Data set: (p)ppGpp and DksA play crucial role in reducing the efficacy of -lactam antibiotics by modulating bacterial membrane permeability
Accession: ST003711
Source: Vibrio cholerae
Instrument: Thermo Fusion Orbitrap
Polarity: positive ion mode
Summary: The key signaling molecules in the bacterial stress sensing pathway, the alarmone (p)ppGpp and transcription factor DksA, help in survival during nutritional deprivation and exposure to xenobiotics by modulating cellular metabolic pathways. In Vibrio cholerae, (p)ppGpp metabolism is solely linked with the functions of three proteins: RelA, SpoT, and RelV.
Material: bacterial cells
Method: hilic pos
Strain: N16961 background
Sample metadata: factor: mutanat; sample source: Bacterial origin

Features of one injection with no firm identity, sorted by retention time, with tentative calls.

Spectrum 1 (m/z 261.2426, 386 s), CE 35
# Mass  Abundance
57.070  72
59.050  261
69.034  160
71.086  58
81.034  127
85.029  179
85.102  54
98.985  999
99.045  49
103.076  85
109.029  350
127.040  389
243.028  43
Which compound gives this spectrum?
Composition C15H33O3+; not identified further. A better scan would help confirm this. The spectrum may be mixed.

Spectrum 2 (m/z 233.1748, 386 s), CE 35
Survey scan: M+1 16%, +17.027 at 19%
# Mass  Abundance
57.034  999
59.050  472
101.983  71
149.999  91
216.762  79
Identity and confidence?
Tentative composition C12H25O4+. (p = 0.86).
Annotated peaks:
57.034 = C3H5O+
59.050 = C3H7O+

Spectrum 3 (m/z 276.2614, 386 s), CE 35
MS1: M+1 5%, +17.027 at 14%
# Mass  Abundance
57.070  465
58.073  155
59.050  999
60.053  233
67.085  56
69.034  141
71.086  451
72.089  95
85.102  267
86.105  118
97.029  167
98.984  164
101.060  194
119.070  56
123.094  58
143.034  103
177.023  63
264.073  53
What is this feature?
Ion C16H35O3+, likely [M+H]+ of C16H34O3; structure open. The selected precursor is its M+1 isotope peak. (p = 0.91)

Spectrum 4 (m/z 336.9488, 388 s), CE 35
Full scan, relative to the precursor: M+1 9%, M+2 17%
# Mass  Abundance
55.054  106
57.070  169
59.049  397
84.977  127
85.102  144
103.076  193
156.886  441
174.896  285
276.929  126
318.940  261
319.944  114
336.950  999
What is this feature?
Precursor loses H2O to 318.940, C2H4O2 to 276.929, C6H10O5 to 174.896, C6H12O6 to 156.886.

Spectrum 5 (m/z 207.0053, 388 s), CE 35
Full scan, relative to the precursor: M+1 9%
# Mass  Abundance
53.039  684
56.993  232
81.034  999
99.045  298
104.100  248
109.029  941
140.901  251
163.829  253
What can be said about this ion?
Tentative composition C6H8O6P+. (p = 0.83).
Structure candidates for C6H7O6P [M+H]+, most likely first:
4-(phosphooxymethyl)-2-furancarboxaldehyde, O=Cc1cc(COP(=O)(O)O)co1 (0.19)
(4-formylfuran-3-yl)methyl dihydrogen phosphate, O=Cc1cocc1COP(=O)(O)O (0.03)
none of these (0.78)
Annotated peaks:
53.039 = C4H5+
81.034 = C5H5O+
99.045 = C5H7O2+
109.029 = C6H5O2+ (H3PO4 lost)

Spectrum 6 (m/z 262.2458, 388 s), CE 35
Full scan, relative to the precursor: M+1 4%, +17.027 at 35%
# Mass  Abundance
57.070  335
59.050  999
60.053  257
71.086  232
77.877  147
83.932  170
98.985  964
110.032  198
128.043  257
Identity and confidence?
Composition C15H33O3+; not identified further. The selected precursor is its M+1 isotope peak.

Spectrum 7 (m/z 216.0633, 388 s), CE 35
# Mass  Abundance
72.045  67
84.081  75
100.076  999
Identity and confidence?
Ion C5H15NO6P+, likely [M+H]+ of C5H14NO6P; structure open. (p = 0.85) The spectrum may be mixed.
Structure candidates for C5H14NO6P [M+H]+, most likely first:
CC(NCCOP(=O)(O)O)C(O)O (0.39)
glycerol-3-phosphoethanolamine, NCCOP(=O)(O)OCC(O)CO (0.19)
glycerylphosphorylethanolamine, O=P(O)(O)N(CCO)CC(O)CO (0.03)
none of these (0.39)
Annotated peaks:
72.045 = C3H6NO+
84.081 = C5H10N+
100.076 = C5H10NO+

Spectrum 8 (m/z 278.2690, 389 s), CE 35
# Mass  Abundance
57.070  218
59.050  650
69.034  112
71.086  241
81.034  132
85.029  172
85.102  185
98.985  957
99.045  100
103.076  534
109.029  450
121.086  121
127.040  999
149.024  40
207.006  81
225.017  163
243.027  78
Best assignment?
Tentative composition C15H36NO3+. The spectrum may be mixed.
